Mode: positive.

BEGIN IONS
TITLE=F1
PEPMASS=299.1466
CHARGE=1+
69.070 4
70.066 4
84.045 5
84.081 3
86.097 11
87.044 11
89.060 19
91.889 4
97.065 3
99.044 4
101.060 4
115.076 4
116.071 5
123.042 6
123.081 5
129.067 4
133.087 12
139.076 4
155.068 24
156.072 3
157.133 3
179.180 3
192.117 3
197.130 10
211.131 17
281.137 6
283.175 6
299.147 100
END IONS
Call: Neutral losses: H2O to 281.137. Candidate ion formulas, none certain: C11H19N6O4+, score 0.89. Top candidate: [M+H]+ of C11H18N6O4. Assuming C11H19N6O4+: main product ions: 281.137 C11H17N6O3+, 211.131 C8H15N6O+, 157.133 C8H17N2O+, 133.087 C6H13O3+, 129.067 C5H9N2O2+, 116.071 C5H10NO2+, 115.076 C6H11O2+, 101.060 C5H9O2+, 99.044 C5H7O2+, 97.065 C6H9O+, 89.060 C4H9O2+, 87.044 C4H7O2+, 86.097 C5H12N+, 84.081 C5H10N+, 84.045 C4H6NO+, 70.066 C4H8N+, 69.070 C5H9+. Retention 1.8 min.

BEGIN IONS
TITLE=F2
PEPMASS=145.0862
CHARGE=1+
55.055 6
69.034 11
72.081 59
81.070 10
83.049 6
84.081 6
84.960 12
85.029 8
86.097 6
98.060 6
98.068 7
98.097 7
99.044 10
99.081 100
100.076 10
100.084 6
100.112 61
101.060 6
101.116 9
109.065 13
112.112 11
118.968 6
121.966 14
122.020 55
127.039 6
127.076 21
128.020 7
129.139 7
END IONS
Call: Likely formula C7H12O3 ([M+H]+, ion C7H13O3+). Some main peaks are unassigned, so the spectrum may be mixed. Retention 1.8 min.

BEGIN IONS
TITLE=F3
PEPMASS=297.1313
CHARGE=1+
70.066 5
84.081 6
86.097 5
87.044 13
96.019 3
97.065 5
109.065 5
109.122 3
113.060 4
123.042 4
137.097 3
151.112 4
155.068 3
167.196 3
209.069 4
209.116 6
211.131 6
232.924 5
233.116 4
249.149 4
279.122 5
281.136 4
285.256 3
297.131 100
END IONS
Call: Neutral losses: H2O to 279.122, CH2O2 + H2O to 233.116, C3H2O3 to 211.131. Small ions: 151.112 C10H15O+, 113.060 C6H9O2+, 109.065 C7H9O+, 97.065 C6H9O+, 87.044 C4H7O2+, 86.097 C5H12N+, 84.081 C5H10N+, 70.066 C4H8N+. Commonly read as 86.097 (leucine or isoleucine immonium), 84.081 (lysine or pipecolate immonium), 70.066 (proline immonium), though other structures fit. Retention 1.8 min.

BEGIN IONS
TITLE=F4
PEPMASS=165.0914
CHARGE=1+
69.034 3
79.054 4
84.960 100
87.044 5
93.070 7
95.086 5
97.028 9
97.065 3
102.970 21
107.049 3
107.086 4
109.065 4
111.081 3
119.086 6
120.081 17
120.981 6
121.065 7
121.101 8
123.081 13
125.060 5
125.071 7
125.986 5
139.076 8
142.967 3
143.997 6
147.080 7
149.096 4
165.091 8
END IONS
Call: Small ions: 139.076 C8H11O2+, 125.071 C6H9N2O+, 121.065 C8H9O+, 120.081 C8H10N+, 119.086 C9H11+, 97.028 C5H5O2+, 93.070 C7H9+, 87.044 C4H7O2+. Commonly read as 120.081 (phenylalanine immonium), though other structures fit. Retention 1.9 min.

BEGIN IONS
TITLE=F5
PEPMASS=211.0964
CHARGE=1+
81.070 6 C6H9+ (C5H6O4 lost)
89.060 5 C4H9O2+ (C7H6O2 lost)
93.070 4 C7H9+ (C4H6O4 lost)
95.049 4 C6H7O+ (C5H8O3 lost)
101.060 5 C5H9O2+ (C6H6O2 lost)
107.086 23 C8H11+ (C3H4O4 lost)
109.065 44 C7H9O+ (C4H6O3 lost)
110.068 6
111.044 20 C6H7O2+ (C5H8O2 lost)
111.081 6 C7H11O+ (C4H4O3 lost)
119.086 4 C9H11+ (C2H4O4 lost)
123.042 38
123.081 24
133.065 9 C9H9O+ (C2H6O3 lost)
135.081 5 C9H11O+ (C2H4O3 lost)
149.096 5 C10H13O+ (CH2O3 lost)
151.076 58 C9H11O2+ (C2H4O2 lost)
151.112 6
152.079 6
153.055 100 C8H9O3+ (C3H6O lost)
153.091 9 C9H13O2+ (C2H2O2 lost)
154.058 8
165.091 31 C10H13O2+ (CH2O2 lost)
166.094 4
169.086 7 C9H13O3+ (C2H2O lost)
175.112 4
193.086 6 C11H13O3+ (H2O lost)
211.095 17 C11H15O4+ precursor
END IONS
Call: The ion is C11H15O4+. This scan alone may not settle the call. Estimated probability 0.97. Retention 1.9 min.

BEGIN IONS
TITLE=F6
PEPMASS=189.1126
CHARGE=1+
55.055 4 C4H7+ (C5H10O4 lost)
59.050 100 C3H7O+ (C6H10O3 lost)
71.050 6 C4H7O+ (C5H10O3 lost)
75.044 7 C3H7O2+ (C6H10O2 lost)
81.070 6 C6H9+ (C3H8O4 lost)
83.049 6 C5H7O+ (C4H10O3 lost)
85.065 25 C5H9O+ (C4H8O3 lost)
93.070 4
95.049 5 C6H7O+ (C3H10O3 lost)
95.086 15 C7H11+ (C2H6O4 lost)
97.065 6 C6H9O+ (C3H8O3 lost)
99.044 7 C5H7O2+ (C4H10O2 lost)
99.080 11 C6H11O+ (C3H6O3 lost)
101.060 19 C5H9O2+ (C4H8O2 lost)
109.065 15 C7H9O+ (C2H8O3 lost)
111.045 7 C6H7O2+ (C3H10O2 lost)
111.081 5 C7H11O+ (C2H6O3 lost)
113.060 32 C6H9O2+ (C3H8O2 lost)
115.076 5 C6H11O2+ (C3H6O2 lost)
121.967 4
123.081 5
127.076 70 C7H11O2+ (C2H6O2 lost)
129.055 5 C6H9O3+ (C3H8O lost)
131.071 15 C6H11O3+ (C3H6O lost)
137.060 5 C8H9O2+ (CH8O2 lost)
153.092 5 C9H13O2+ (2 H2O lost)
155.070 57 C8H11O3+ (CH6O lost)
173.081 53 C8H13O4+ (CH4 lost)
END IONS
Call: Ion formula probably C9H17O4+. This scan alone may not settle the call. Estimated probability 0.89. Retention 1.9 min.

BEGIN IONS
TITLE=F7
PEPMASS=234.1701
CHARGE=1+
83.086 11 C6H11+ (C5H13NO4 lost)
85.029 27 C4H5O2+ (C7H19NO2 lost)
95.086 11 C7H11+ (C4H13NO4 lost)
97.065 34 C6H9O+ (C5H15NO3 lost)
99.080 10 C6H11O+ (C5H13NO3 lost)
101.060 32 C5H9O2+ (C6H15NO2 lost)
111.044 56 C6H7O2+ (C5H17NO2 lost)
111.081 32 C7H11O+ (C4H13NO3 lost)
113.060 29 C6H9O2+ (C5H15NO2 lost)
113.964 16
123.081 19
125.060 43 C7H9O2+ (C4H15NO2 lost)
125.097 18 C8H13O+ (C3H11NO3 lost)
129.055 29
135.081 14 C9H11O+ (C2H13NO3 lost)
139.076 13 C8H11O2+ (C3H13NO2 lost)
141.055 16
153.091 43 C9H13O2+ (C2H11NO2 lost)
155.070 9
157.050 20
165.091 12
171.102 37 C9H15O3+ (C2H9NO lost)
181.087 26
183.102 17
188.144 10
193.931 14
199.097 100
217.108 10
END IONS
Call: Ion formula probably C11H24NO4+. Estimated probability 0.53. Retention 1.9 min.

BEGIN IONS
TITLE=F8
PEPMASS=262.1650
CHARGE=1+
83.049 20 C5H7O+ (C7H17NO4 lost)
95.086 20 C7H11+ (C5H13NO5 lost)
97.065 42 C6H9O+ (C6H15NO4 lost)
99.044 19 C5H7O2+ (C7H17NO3 lost)
101.060 50 C5H9O2+ (C7H15NO3 lost)
103.039 24 C4H7O3+ (C8H17NO2 lost)
109.065 41 C7H9O+ (C5H15NO4 lost)
109.102 16 C8H13+ (C4H11NO5 lost)
111.044 28 C6H7O2+ (C6H17NO3 lost)
113.060 14 C6H9O2+ (C6H15NO3 lost)
115.076 37 C6H11O2+ (C6H13NO3 lost)
121.101 20
123.081 48
125.060 34 C7H9O2+ (C5H15NO3 lost)
127.076 21 C7H11O2+ (C5H13NO3 lost)
129.055 43 C6H9O3+ (C6H15NO2 lost)
135.081 16 C9H11O+ (C3H13NO4 lost)
145.086 35 C7H13O3+ (C5H11NO2 lost)
153.055 22
167.071 30 C9H11O3+ (C3H13NO2 lost)
169.086 100 C9H13O3+ (C3H11NO2 lost)
183.102 34 C10H15O3+ (C2H9NO2 lost)
185.082 18 C9H13O4+ (C3H11NO lost)
209.081 17
209.118 24 C12H17O3+ (2 H2O + NH3 lost)
211.097 16
227.092 16
227.128 27 C12H19O4+ (H2O + NH3 lost)
END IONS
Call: Ion formula probably C12H24NO5+. Estimated probability 0.80. Retention 1.9 min.

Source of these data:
Organism or sample type: Mus musculus
Mass spectrometer: Q Exactive
Material: feces
Treatment: mono-colonized with Bacteroides uniformis
Project: Mono-Colonized GF Reporter Mice
Repository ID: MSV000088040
